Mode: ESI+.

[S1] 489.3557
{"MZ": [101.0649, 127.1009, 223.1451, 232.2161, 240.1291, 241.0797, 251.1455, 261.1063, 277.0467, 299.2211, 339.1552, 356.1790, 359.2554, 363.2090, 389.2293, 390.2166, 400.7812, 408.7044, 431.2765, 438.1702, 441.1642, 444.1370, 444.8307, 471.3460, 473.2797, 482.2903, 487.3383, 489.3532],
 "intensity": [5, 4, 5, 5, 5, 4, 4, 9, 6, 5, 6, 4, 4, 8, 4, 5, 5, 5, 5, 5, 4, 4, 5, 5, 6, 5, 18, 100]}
Tentative composition C28H50NaO5+. This spectrum alone may not be enough to confirm it. Observed at 341 s.

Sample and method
Instrument: maXis
Run type: blank
Method: C18 reverse phase, ESI positive, maXis
Study: Shiseido skin samples
Keywords: skin, beauty products
